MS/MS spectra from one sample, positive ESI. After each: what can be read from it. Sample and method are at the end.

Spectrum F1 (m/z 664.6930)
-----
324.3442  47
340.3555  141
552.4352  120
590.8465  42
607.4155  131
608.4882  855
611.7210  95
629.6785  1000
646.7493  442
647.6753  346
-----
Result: Best ion formula, uncertain: C44H90NO2+. RT = 68.8 min

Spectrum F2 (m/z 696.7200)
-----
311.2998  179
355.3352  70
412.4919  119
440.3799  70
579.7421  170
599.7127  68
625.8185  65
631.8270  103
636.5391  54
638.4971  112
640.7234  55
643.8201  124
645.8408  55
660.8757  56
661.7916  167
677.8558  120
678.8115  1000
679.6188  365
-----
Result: Likely inorganic or metal-containing ion. (p = 0.65). RT = 68.8 min

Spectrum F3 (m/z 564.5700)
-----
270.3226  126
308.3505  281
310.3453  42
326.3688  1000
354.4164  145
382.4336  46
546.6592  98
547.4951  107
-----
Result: Ion formula C37H74NO2+; adduct and structure open. A better scan would help confirm this. Some main peaks are unassigned, so the spectrum may be mixed. RT = 68.9 min

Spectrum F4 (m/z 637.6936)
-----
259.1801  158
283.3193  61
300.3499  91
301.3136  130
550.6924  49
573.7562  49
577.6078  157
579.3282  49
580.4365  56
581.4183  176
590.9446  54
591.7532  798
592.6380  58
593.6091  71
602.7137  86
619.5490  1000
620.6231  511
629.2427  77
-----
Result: Likely inorganic or metal-containing ion. (p = 0.65). RT = 69.2 min

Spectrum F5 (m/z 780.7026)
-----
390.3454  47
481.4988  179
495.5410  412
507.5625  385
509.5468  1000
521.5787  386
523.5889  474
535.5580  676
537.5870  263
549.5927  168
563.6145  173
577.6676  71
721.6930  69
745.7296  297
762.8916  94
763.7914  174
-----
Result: Ion formula C48H94NO6+; adduct and structure open. A better scan would help confirm this. RT = 69.6 min

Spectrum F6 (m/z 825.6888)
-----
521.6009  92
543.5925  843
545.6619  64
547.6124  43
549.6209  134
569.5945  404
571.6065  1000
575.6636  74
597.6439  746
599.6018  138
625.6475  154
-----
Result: Ion formula C51H94NaO6+; adduct and structure open. A better scan would help confirm this. RT = 70.0 min

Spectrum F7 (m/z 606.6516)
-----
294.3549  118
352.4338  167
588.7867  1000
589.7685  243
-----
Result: Likely inorganic or metal-containing ion. A better scan would help confirm this. (p = 0.78). RT = 70.2 min

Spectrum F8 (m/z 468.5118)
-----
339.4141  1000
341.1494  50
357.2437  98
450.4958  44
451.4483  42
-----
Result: Ion formula C31H66NO+; adduct and structure open. A better scan would help confirm this. Some main peaks are unassigned, so the spectrum may be mixed. RT = 70.4 min

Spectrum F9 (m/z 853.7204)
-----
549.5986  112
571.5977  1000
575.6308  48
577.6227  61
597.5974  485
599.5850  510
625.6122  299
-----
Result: Ion formula C53H98NaO6+; adduct and structure open. A better scan would help confirm this. RT = 70.8 min

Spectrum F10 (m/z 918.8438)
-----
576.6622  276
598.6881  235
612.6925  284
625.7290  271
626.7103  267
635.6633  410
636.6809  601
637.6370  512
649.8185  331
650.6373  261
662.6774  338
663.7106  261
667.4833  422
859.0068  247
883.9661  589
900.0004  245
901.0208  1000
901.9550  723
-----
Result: Best ion formula, uncertain: C58H112NO6+. RT = 71.0 min

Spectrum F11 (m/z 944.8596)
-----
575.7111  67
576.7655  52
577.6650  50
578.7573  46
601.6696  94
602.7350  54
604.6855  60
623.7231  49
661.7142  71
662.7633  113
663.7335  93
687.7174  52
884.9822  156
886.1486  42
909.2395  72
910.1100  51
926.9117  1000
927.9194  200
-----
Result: Best ion formula, uncertain: C60H114NO6+. RT = 71.0 min

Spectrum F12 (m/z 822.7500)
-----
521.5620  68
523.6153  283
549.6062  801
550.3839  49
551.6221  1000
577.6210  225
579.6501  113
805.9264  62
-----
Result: Ion formula C51H100NO6+; adduct and structure open. A better scan would help confirm this. RT = 71.0 min

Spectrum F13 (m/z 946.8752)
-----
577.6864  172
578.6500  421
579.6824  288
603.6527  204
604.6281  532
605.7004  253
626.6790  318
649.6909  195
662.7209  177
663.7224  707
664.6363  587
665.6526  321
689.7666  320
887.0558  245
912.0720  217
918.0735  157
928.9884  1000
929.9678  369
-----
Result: Best ion formula, uncertain: C60H116NO6+. RT = 71.6 min

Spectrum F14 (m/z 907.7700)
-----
599.6730  100
603.6812  107 = C43H87+
623.6672  41 = C42H87O2+
625.6640  1000 = C45H85+
626.6286  96
651.7101  93
-----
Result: Best ion formula, uncertain: C59H103O6+. RT = 71.7 min

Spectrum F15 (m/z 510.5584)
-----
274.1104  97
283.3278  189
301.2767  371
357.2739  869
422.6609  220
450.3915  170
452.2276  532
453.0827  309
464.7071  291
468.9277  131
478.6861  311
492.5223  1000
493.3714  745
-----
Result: Ion formula C34H72NO+; adduct and structure open. A better scan would help confirm this. RT = 71.7 min

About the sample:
Organism: Homo sapiens
Mass spectrometer: LTQ Orbitrap Velos
Sample metadata: extract: MPLEx chloroform/methanol, organic phase; material: primary human airway epithelial cells; time: 12 h; treatment: mock infection; method: lipidomics, positive mode, LTQ Orbitrap Velos, HSS T3 column
Data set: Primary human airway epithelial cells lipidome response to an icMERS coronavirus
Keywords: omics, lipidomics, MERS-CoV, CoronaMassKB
